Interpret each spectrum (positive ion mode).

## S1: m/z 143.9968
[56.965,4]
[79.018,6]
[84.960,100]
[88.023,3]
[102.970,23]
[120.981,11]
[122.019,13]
Likely inorganic or metal-containing ion. Elutes at 0.8 min.

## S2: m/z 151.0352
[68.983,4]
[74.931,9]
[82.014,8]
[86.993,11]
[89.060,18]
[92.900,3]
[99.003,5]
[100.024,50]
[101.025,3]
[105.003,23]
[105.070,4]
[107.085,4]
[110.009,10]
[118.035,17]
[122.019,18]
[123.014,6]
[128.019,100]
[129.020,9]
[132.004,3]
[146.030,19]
Likely magnesium adduct ion: MgC5H7N2O2+. Elutes at 0.8 min.

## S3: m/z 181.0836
[79.055,4] "C6H7+"
[84.960,3]
[95.049,4]
[97.065,3]
[107.086,3]
[111.968,28]
[117.991,11]
[121.065,5] "C8H9O+ loss of H5NaO2"
[123.042,100] "C5H8NaO2+ loss of C3H6O"
[125.060,4]
[129.979,6]
[135.044,4]
[135.081,6]
[136.001,16]
[139.964,3]
[139.982,14]
[157.949,12]
[163.112,4]
[181.084,56]
Ion formula probably C8H14NaO3+. Elutes at 0.9 min.
Ranked candidates for C8H14O3 [M+Na]+: 1-hydroxypropyl 2-methylbut-2-enoate, CC=C(C)C(=O)OC(O)CC (0.30) | 1-hydroxypropyl 3-methylbut-2-enoate, CCC(O)OC(=O)C=C(C)C (0.08) | 4-hydroxy-4-methylheptane-2,6-dione, CC(=O)CC(C)(O)CC(C)=O (0.04) | other (0.58)

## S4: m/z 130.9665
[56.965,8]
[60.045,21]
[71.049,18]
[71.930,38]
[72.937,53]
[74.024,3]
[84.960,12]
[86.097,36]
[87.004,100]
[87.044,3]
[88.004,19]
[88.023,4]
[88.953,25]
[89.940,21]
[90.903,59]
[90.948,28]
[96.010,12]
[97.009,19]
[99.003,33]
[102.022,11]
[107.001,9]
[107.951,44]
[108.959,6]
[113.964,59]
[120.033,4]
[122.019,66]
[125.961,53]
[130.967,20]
Likely iron adduct ion: FeC2H5NO2+. Elutes at 0.9 min.

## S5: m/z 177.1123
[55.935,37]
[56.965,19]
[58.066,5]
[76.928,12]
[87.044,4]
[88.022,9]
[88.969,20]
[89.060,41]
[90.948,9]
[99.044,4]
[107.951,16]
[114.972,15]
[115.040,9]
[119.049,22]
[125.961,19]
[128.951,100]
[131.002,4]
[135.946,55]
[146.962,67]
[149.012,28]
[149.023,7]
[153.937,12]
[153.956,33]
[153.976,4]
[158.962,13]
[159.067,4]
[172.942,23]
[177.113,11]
Likely inorganic or metal-containing ion. Elutes at 0.9 min.

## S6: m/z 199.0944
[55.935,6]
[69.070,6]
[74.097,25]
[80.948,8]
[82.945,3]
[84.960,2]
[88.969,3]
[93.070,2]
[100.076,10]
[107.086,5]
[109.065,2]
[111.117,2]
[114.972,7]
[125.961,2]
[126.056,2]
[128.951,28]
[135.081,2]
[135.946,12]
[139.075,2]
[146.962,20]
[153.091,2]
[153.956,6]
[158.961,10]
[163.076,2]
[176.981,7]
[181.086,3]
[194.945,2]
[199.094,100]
Ion formula probably C8H16NaO4+. Another ion of the same compound would help confirm this. Elutes at 0.9 min.

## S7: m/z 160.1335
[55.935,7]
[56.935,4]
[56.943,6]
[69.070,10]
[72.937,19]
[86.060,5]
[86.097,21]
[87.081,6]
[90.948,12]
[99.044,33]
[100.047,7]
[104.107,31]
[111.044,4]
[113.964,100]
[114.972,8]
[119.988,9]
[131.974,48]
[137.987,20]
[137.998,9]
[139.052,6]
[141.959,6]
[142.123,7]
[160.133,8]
Ion formula C8H18NO2+; adduct and structure open. Some main peaks are unassigned, so the spectrum may be mixed. Elutes at 0.9 min.

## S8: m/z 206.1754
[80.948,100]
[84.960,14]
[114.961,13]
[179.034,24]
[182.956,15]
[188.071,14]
Ion formula probably C10H24NO3+. This scan alone may not settle the call. Some main peaks are unassigned, so the spectrum may be mixed. Elutes at 0.9 min.

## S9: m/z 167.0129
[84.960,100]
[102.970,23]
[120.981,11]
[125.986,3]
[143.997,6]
Likely inorganic or metal-containing ion. Elutes at 0.9 min.

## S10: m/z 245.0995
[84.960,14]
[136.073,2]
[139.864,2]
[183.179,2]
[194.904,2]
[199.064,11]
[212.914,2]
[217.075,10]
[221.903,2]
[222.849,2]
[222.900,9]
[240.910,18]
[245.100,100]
Likely inorganic or metal-containing ion. This scan alone may not settle the call. Elutes at 1.0 min.

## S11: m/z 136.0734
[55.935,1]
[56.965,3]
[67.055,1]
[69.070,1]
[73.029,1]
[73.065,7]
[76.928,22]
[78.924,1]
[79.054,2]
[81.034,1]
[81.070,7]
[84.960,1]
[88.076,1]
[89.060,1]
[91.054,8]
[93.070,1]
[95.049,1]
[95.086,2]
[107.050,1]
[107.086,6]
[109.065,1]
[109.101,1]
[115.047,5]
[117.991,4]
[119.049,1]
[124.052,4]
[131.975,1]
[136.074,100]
Ion formula C6H11NNaO+; adduct and structure open. Another ion of the same compound would help confirm this. Elutes at 1.0 min.

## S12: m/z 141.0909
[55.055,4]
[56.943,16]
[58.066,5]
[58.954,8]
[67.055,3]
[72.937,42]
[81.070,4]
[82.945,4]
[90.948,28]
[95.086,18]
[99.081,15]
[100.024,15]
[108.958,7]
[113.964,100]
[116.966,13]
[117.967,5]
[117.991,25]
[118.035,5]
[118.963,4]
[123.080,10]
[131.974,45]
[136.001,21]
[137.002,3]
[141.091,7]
Ion C8H13O2+, likely [M+H]+ of C8H12O2; structure open. Some main peaks are unassigned, so the spectrum may be mixed. Elutes at 1.0 min.

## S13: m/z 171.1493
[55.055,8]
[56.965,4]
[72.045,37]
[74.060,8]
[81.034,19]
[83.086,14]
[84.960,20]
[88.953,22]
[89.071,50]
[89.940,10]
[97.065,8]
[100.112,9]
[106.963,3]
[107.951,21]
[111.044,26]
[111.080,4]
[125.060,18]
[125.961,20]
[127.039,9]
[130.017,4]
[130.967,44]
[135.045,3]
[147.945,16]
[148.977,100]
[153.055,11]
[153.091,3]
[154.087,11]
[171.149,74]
Ion formula probably C9H19N2O+. Some main peaks are unassigned, so the spectrum may be mixed. Elutes at 1.0 min.

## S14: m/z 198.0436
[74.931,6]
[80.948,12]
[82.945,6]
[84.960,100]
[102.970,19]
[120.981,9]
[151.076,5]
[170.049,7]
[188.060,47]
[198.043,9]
Likely calcium adduct ion: CaC7H12NO3+. Elutes at 1.0 min.

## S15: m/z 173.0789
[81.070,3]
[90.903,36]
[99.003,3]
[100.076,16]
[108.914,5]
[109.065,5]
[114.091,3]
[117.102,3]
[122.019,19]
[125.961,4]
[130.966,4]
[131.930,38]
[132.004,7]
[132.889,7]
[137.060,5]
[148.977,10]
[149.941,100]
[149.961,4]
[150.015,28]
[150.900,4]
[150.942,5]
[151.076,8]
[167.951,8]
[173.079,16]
Ion formula probably C6H14NaO4+. This scan alone may not settle the call. Some main peaks are unassigned, so the spectrum may be mixed. Elutes at 1.0 min.

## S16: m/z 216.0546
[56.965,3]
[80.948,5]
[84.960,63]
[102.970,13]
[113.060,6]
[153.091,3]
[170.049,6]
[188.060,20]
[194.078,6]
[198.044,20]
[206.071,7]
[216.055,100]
Likely calcium adduct ion: CaC7H14NO4+. Elutes at 1.0 min.

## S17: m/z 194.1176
[58.066,17] "C3H8N+"
[80.948,5]
[89.060,8]
[107.049,3] "C7H7O+ loss of C4H9NO"
[135.044,53] "C8H7O2+ loss of C3H9N"
[136.047,2]
[151.075,7] "C9H11O2+ loss of C2H5N"
[170.973,2]
[177.112,2]
[194.118,100] "C11H16NO2+ precursor"
Ion C11H16NO2+, likely [M]+ of C11H16NO2; structure open. Elutes at 1.0 min.
Ranked candidates for C11H16NO2 [M]+: (4-carboxyphenyl)methyl-trimethylazanium, C[N+](C)(C)Cc1ccc(C(=O)O)cc1 (0.57) | (3-carboxyphenyl)methyl-trimethylazanium, C[N+](C)(C)Cc1cccc(C(=O)O)c1 (0.06) | other (0.37)

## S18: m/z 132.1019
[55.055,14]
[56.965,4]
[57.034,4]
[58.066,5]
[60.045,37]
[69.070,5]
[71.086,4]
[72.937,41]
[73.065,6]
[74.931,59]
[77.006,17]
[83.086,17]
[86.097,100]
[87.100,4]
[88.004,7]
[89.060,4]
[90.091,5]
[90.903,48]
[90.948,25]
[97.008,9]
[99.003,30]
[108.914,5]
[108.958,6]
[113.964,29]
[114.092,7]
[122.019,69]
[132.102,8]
Ion C6H14NO2+, likely [M+H]+ of C6H13NO2; structure open. Some main peaks are unassigned, so the spectrum may be mixed. Elutes at 1.1 min.

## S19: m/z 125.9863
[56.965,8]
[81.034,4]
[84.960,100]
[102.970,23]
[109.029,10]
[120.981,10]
Likely calcium adduct ion: CaC3H4NO2+. Elutes at 1.2 min.

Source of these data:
Source given for the study: environmental samples
Mass spectrometer: Q Exactive
Study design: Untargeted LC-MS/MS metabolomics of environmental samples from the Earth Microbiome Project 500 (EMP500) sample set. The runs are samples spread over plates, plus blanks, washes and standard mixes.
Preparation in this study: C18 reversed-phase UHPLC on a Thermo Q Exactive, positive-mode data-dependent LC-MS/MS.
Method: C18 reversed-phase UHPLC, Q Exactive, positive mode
Dataset: EMP 500 Metabolomics
Tags: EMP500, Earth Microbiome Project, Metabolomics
